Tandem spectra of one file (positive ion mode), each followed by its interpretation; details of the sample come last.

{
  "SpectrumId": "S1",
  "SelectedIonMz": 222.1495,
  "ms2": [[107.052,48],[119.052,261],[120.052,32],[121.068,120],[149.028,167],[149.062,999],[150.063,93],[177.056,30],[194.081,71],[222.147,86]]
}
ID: Tentative formulas, best first: C10H24NO2S+ 0.16. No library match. Elutes at 244 s.

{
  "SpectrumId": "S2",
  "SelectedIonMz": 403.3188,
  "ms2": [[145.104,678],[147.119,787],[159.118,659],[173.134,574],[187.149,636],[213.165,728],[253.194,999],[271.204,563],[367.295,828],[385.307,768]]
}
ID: Composition C26H43O3+; not identified further. Class: Steroids and steroid derivatives. Elutes at 247 s.
Peak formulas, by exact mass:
  147.119 = C11H15+
  159.118 = C12H15+
  173.134 = C13H17+
  187.149 = C14H19+
  213.165 = C16H21+

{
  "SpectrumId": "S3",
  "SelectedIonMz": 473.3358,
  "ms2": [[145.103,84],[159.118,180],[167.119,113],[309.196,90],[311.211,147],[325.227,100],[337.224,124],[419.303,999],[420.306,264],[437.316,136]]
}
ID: Losses from the precursor: 2 H2O to 437.316. Tentative formulas, best first: C28H45N2O4+ 0.85. Assuming C28H45N2O4+: peaks explained: 437.316 C28H41N2O2+, 325.227 C21H29N2O+, 311.211 C20H27N2O+, 167.119 C9H15N2O+, 159.118 C12H15+, 145.103 C11H13+. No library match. Elutes at 291 s.

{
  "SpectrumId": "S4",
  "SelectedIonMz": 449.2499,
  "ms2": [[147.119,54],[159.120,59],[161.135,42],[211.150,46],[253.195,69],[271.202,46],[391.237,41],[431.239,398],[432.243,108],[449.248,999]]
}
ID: Losses from the precursor: H2O to 431.239. No confident formula. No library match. Elutes at 306 s.

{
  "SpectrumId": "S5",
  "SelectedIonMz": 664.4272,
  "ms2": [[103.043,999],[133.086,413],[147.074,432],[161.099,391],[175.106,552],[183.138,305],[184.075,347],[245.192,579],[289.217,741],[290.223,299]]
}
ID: No confident formula. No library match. Elutes at 308 s.

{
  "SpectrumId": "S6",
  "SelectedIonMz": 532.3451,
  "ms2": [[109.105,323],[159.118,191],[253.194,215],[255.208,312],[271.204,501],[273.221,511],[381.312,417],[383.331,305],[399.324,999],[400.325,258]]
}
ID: No confident formula. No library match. Elutes at 309 s.

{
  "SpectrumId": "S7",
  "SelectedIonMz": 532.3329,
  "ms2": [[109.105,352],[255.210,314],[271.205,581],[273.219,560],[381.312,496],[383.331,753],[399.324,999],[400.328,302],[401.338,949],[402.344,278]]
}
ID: Best ion formula, uncertain: C27H50NO7S+. Another ion of the same compound would help confirm this. Elutes at 310 s.

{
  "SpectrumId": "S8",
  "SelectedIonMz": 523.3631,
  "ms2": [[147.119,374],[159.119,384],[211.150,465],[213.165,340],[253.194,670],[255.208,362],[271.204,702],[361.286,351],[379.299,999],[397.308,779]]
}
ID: Best ion formula, uncertain: C30H51O7+. Elutes at 312 s.
Peak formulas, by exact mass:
  147.119 = C11H15+
  211.150 = C16H19+
  213.165 = C16H21+
  253.194 = C19H25+
  271.204 = C19H27O+
  379.299 = C27H39O+
  397.308 = C27H41O2+

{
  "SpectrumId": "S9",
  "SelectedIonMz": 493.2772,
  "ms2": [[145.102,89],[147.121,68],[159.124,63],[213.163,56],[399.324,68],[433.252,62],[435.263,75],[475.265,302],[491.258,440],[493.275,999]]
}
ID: By mass alone: 145.102 C11H13+. No confident formula. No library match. Elutes at 323 s.

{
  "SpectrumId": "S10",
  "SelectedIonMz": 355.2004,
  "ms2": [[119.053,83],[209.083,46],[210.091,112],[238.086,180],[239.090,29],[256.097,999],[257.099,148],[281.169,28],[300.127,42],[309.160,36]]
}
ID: Best ion formula, uncertain: C21H27N2O3+. Elutes at 324 s.
Peak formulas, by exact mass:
  210.091 = C14H12NO+
  238.086 = C15H12NO2+
  256.097 = C15H14NO3+

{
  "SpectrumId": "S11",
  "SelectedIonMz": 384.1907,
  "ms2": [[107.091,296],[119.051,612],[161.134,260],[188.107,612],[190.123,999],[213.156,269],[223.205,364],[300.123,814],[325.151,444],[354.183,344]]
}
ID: Losses from the precursor: CH2O to 354.183. No confident formula. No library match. Elutes at 330 s.

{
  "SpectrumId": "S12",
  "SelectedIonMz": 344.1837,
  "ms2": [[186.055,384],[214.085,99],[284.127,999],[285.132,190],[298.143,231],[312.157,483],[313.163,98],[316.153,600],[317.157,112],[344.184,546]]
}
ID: Best ion formula, uncertain: C20H26NO4+. Elutes at 351 s.
Peak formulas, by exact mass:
  186.055 = C11H8NO2+
  214.085 = C13H12NO2+
  284.127 = C17H18NO3+
  298.143 = C18H20NO3+
  316.153 = C18H22NO4+
  344.184 = precursor

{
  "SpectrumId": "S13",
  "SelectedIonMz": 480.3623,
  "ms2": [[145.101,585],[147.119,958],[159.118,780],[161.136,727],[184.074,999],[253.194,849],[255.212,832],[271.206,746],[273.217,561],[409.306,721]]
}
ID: By mass alone: 159.118 C12H15+. No confident formula. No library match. Elutes at 351 s.

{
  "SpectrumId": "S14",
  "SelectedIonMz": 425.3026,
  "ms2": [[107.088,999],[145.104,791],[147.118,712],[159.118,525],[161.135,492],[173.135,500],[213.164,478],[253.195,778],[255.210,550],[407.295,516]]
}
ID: Losses from the precursor: H2O to 407.295. By mass alone: 159.118 C12H15+. No confident formula. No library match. Elutes at 352 s.

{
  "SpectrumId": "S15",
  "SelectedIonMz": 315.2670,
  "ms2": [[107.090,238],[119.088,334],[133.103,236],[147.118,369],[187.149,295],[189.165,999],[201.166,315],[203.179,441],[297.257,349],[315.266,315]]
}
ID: Best ion formula, uncertain: C22H35O+. Another ion of the same compound would help confirm this. Elutes at 353 s.
Peak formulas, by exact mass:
  133.103 = C10H13+
  147.118 = C11H15+
  187.149 = C14H19+
  189.165 = C14H21+
  201.166 = C15H21+
  203.179 = C15H23+
  297.257 = C22H33+
  315.266 = precursor

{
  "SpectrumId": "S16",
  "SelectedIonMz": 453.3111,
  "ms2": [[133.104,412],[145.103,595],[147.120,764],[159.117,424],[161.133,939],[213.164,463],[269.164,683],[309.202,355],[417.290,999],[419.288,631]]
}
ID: Losses from the precursor: 2 H2O to 417.290. No confident formula. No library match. Elutes at 359 s.

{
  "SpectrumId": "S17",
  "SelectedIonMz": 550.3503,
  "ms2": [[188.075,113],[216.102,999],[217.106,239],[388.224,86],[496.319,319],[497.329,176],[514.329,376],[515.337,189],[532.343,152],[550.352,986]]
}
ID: Losses from the precursor: H2O to 532.343, 2 H2O to 514.329, 3 H2O to 496.319. No confident formula. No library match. Elutes at 363 s.

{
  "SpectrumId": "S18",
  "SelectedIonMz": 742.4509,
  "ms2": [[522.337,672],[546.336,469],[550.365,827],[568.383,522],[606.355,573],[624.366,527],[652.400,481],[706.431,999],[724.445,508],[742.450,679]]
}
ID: Losses from the precursor: H2O to 724.445, 2 H2O to 706.431. Tentative formulas, best first: C42H64NO10+ 0.15. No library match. Elutes at 366 s.

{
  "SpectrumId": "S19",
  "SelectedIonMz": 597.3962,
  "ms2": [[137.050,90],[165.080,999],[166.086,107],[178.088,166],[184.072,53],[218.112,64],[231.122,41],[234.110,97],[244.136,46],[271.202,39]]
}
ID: Best ion formula, uncertain: C33H57O9+. A better scan would help confirm this. Much of the strong signal is not assigned to this ion. Elutes at 367 s.

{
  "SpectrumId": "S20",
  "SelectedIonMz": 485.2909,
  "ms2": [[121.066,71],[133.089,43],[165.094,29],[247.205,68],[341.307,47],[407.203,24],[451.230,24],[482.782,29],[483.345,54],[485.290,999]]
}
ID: Tentatively the lipid LPG 16:0 (C22H45O9P, [M+H]+). A better scan would help confirm this. Elutes at 383 s.
Peak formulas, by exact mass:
  121.066 = C8H9O+
  247.205 = C17H27O+
  341.307 = C21H41O3+
  485.290 = precursor

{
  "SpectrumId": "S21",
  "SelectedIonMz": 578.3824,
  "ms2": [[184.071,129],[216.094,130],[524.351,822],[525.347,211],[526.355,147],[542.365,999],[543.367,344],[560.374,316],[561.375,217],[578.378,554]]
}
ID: Losses from the precursor: H2O to 560.374, 2 H2O to 542.365, 3 H2O to 524.351. No confident formula. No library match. Elutes at 404 s.

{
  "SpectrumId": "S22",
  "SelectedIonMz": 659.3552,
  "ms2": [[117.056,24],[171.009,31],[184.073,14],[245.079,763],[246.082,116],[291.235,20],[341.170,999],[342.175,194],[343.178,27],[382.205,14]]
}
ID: Best ion formula, uncertain: C38H52NaO8+. Another ion of the same compound would help confirm this. Elutes at 416 s.

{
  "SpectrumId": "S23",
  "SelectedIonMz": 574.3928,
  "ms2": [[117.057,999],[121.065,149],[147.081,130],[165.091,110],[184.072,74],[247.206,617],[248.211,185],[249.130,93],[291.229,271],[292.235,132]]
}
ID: Best ion formula, uncertain: C30H56NO9+. Elutes at 418 s.
Peak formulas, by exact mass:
  121.065 = C8H9O+
  147.081 = C10H11O+
  165.091 = C10H13O2+
  247.206 = C17H27O+
  249.130 = C18H17O+

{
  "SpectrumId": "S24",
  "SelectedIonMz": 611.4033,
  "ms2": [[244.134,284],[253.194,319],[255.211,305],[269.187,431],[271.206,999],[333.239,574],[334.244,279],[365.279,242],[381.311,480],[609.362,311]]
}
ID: No confident formula. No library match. Elutes at 436 s.

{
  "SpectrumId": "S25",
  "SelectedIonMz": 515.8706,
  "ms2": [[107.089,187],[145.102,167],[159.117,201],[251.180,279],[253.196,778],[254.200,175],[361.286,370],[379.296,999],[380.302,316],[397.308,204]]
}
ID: By mass alone: 145.102 C11H13+. No confident formula. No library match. Elutes at 450 s.

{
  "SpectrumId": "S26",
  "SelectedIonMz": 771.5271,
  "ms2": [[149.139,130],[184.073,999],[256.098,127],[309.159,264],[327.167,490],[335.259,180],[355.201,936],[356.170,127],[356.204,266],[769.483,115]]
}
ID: Best ion formula, uncertain: C41H76N2O9P+. Elutes at 455 s.
Peak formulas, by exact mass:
  184.073 = C5H15NO4P+
  256.098 = C15H14NO3+

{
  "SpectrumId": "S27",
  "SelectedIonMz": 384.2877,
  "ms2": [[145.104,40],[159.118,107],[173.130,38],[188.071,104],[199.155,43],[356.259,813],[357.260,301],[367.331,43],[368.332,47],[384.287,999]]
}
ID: Losses from the precursor: C2H4 to 356.259. By mass alone: 159.118 C12H15+. No confident formula. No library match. Elutes at 519 s.

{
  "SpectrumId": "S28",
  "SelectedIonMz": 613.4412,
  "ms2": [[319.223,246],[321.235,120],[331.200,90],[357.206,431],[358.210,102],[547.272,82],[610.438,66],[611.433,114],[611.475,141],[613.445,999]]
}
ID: Best ion formula, uncertain: C36H62NaO6+. Elutes at 561 s.

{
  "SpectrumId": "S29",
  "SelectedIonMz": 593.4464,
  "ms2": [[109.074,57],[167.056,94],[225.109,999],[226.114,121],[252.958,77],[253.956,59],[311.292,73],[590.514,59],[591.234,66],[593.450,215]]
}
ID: Best ion formula, uncertain: C37H62NaO4+. A better scan would help confirm this. Elutes at 653 s.
Peak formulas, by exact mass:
  225.109 = C10H18NaO4+
  593.450 = precursor
Structure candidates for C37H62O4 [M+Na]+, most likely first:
  24% CC(C)CCCC(C)C1CCC2C3CC=C4CC(OC(=O)CCCCCCCCC(=O)O)CCC4(C)C3CCC12C
  6% CCC(C)C(=O)OCCCCC(=O)OC1CCC2(C)C(=CCC3C2CCC2(C)C(C(C)CCCC(C)C)CCC32)C1
  4% CCCCCCOC(=O)CCC(=O)OC1CCC2(C)C(=CCC3C2CCC2(C)C(C(C)CCCC(C)C)CCC32)C1
  66% other

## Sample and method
Source given for the study: animalia
Instrument: maXis
Preparation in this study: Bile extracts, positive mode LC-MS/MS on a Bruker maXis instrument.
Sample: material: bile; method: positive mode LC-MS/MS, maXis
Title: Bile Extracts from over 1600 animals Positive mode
Tags: Bile Acids, Animals, Bile Salts
